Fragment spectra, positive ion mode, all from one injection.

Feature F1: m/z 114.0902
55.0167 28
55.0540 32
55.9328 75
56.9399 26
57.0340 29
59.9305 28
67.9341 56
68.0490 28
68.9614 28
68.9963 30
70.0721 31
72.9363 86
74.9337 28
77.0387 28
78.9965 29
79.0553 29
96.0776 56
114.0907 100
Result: Likely formula C6H11NO ([M+H]+, ion C6H12NO+). Much of the strong signal is not assigned to this ion. It comes off at 10.4 min.

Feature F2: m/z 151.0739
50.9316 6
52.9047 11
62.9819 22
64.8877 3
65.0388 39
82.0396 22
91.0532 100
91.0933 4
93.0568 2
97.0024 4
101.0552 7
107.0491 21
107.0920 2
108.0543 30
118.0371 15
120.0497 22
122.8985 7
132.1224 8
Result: Likely formula C9H10O2 ([M+H]+, ion C9H11O2+). (p = 0.84). It comes off at 10.3 min.
Assigned peaks: 65.0388 C5H5+ loss of C4H6O2; 91.0532 C7H7+ loss of C2H4O2; 107.0491 C7H7O+ loss of C2H4O
Chance of each structure for C9H10O2 [M+H]+: 2-Methoxy-4-vinylphenol, C=Cc1ccc(O)c(OC)c1 11%; 4-Allylpyrocatechol, C=CCc1ccc(O)c(O)c1 8%; not listed 81%

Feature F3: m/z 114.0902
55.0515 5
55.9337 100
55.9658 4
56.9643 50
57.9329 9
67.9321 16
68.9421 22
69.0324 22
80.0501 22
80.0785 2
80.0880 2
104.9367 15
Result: Ion formula probably C6H12NO+. Much of the strong signal is not assigned to this ion. It comes off at 10.5 min.

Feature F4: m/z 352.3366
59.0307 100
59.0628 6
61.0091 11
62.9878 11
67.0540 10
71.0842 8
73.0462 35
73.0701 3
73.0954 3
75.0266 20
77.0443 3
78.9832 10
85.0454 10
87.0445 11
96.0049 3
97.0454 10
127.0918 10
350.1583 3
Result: Low-mass fragments fit 71.0842 C5H11+, 67.0540 C5H7+. It comes off at 10.9 min.

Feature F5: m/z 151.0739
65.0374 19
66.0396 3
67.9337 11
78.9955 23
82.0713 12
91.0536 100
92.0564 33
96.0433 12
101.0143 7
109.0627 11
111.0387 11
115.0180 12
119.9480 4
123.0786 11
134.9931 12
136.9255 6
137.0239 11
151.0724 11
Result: Likely formula C9H10O2 ([M+H]+, ion C9H11O2+). Much of the strong signal is not assigned to this ion. It comes off at 10.5 min.

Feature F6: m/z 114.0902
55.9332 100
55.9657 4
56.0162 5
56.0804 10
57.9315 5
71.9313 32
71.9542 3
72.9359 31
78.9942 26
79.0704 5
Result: Reads as inorganic or metal-containing ion. (p = 0.80). It comes off at 10.4 min.

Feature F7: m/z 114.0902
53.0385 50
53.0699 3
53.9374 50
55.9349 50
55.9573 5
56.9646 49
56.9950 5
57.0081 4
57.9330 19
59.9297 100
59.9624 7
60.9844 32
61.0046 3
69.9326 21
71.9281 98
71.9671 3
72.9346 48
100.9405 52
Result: Ion formula C6H12NO+; adduct and structure open. Much of the strong signal is not assigned to this ion. It comes off at 10.8 min.

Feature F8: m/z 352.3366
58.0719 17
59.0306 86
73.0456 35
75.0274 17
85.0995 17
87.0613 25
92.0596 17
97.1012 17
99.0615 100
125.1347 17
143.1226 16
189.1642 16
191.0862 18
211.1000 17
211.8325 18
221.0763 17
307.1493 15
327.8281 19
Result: Low-mass fragments fit 97.1012 C7H13+, 85.0995 C6H13+. It comes off at 10.4 min.

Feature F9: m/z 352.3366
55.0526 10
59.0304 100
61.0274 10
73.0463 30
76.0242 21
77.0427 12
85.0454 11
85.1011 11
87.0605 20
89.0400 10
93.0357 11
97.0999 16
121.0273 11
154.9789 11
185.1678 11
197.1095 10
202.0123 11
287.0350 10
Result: Low-mass fragments fit 97.0999 C7H13+, 85.1011 C6H13+, 61.0274 C2H5O2+. It comes off at 10.9 min.

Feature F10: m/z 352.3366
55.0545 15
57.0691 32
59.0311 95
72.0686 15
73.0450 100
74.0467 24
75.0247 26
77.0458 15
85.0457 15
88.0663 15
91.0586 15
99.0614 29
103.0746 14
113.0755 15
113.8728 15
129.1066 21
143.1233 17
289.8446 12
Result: Low-mass fragments fit 57.0691 C4H9+, 55.0545 C4H7+. It comes off at 10.8 min.

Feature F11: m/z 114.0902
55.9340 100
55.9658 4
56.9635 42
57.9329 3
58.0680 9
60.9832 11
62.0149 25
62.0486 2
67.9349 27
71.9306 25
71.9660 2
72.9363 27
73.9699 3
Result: Reads as inorganic or metal-containing ion. (p = 0.80). It comes off at 10.9 min.

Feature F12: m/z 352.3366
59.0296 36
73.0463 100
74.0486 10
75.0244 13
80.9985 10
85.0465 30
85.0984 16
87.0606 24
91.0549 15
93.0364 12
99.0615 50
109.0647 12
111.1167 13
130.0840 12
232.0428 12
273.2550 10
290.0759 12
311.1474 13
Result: Low-mass fragments fit 111.1167 C8H15+, 109.0647 C7H9O+. It comes off at 10.5 min.

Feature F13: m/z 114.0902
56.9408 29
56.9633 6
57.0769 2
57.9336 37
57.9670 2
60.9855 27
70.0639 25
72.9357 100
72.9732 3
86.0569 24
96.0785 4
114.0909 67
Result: Likely formula C6H11NO ([M+H]+, ion C6H12NO+). Much of the strong signal is not assigned to this ion. It comes off at 10.9 min.

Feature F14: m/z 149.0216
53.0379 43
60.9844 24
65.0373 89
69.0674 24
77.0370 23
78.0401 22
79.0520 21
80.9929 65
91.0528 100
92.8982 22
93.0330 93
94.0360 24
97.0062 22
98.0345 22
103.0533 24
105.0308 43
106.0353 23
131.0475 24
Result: Ion formula probably C8H5O3+. Much of the strong signal is not assigned to this ion. It comes off at 10.6 min.

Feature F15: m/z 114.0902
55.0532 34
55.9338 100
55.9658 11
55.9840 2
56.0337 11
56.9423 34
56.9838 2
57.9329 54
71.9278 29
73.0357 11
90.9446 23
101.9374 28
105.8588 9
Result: Reads as inorganic or metal-containing ion. (p = 0.80). It comes off at 10.7 min.

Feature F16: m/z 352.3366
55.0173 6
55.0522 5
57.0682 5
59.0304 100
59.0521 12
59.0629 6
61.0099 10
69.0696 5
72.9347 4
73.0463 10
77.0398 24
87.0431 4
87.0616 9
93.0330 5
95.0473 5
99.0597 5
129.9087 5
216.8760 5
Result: Low-mass fragments fit 69.0696 C5H9+, 55.0173 C3H3O+. It comes off at 10.8 min.

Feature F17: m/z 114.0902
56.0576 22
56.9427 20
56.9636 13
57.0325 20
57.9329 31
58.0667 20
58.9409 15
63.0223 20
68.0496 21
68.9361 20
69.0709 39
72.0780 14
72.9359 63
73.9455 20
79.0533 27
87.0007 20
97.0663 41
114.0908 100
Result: Likely formula C6H11NO ([M+H]+, ion C6H12NO+). Much of the strong signal is not assigned to this ion. It comes off at 10.3 min.

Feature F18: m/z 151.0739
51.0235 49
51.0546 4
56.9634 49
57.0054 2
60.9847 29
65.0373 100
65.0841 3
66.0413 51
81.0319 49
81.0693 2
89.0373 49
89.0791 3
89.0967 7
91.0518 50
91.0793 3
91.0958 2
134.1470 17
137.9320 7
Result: Likely formula C9H10O2 ([M+H]+, ion C9H11O2+). (p = 0.84). It comes off at 10.3 min.
Assigned peaks: 51.0235 C4H3+ loss of C5H8O2; 65.0373 C5H5+ loss of C4H6O2; 81.0319 C5H5O+ loss of C4H6O; 89.0373 C7H5+ loss of C2H6O2
Chance of each structure for C9H10O2 [M+H]+: 4-ethoxybenzaldehyde, CCOc1ccc(C=O)cc1 17%; 2-Methoxy-4-vinylphenol, C=Cc1ccc(O)c(OC)c1 13%; C#CC#CC(CC)OC(C)=O (in silico) 3%; not listed 67%

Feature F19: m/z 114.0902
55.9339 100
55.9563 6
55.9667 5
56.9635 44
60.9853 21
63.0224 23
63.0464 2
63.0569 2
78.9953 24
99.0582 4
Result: Reads as inorganic or metal-containing ion. (p = 0.80). It comes off at 10.3 min.

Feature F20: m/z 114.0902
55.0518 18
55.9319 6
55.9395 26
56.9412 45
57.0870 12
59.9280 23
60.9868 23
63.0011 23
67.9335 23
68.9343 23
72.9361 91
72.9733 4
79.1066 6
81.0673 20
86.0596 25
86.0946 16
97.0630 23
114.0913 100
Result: Ion formula probably C6H12NO+. Much of the strong signal is not assigned to this ion. It comes off at 10.6 min.

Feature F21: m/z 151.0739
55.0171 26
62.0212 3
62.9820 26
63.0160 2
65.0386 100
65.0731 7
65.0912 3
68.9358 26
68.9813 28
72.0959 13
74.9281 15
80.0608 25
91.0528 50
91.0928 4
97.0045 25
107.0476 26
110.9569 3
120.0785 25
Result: Likely formula C9H10O2 ([M+H]+, ion C9H11O2+). (p = 0.84). It comes off at 10.4 min.
Assigned peaks: 55.0171 C3H3O+ loss of C6H8O; 65.0386 C5H5+ loss of C4H6O2; 91.0528 C7H7+ loss of C2H4O2; 107.0476 C7H7O+ loss of C2H4O
Chance of each structure for C9H10O2 [M+H]+: 2-Methoxy-4-vinylphenol, C=Cc1ccc(O)c(OC)c1 30%; 2-ethynyl-1-methoxycyclopent-2-ene-1-carbaldehyde, C#CC1=CCCC1(C=O)OC 8%; Methyl phenylacetate, COC(=O)Cc1ccccc1 6%; not listed 56%

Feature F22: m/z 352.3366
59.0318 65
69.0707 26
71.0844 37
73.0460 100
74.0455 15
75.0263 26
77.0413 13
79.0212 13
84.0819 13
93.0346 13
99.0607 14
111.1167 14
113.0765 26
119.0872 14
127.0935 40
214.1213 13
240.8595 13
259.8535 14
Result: Low-mass fragments fit 111.1167 C8H15+, 71.0844 C5H11+. It comes off at 10.7 min.

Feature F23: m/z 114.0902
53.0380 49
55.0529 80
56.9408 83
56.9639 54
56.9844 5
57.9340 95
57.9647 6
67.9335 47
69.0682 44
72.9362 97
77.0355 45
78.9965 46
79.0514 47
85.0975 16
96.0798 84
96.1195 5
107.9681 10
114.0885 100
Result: Neutral losses: H2O to 96.0798, CH3NO to 69.0682. Low-mass fragments fit 96.0798 C6H10N+, 55.0529 C4H7+, 53.0380 C4H5+. It comes off at 10.5 min.

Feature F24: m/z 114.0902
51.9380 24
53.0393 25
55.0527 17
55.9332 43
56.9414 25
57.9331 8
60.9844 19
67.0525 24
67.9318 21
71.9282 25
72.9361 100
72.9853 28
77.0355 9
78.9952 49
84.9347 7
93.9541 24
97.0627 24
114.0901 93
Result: Ion formula C6H12NO+; adduct and structure open. Much of the strong signal is not assigned to this ion. It comes off at 10.8 min.

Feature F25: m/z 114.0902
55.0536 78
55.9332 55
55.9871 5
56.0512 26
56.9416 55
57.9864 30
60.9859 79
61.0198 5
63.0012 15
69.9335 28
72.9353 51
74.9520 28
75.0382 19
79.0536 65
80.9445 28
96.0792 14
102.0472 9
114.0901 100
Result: Ion formula C6H12NO+; adduct and structure open. A better scan would help confirm this. Much of the strong signal is not assigned to this ion. It comes off at 10.7 min.

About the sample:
Species: Brachypodium distachyon and Pseudomonas fluorescens
Acquired on: 6520 Quadrupole Time-of-Flight LC/MS
Strain: Bd21 and SBW25
Material: plant growth solution
Data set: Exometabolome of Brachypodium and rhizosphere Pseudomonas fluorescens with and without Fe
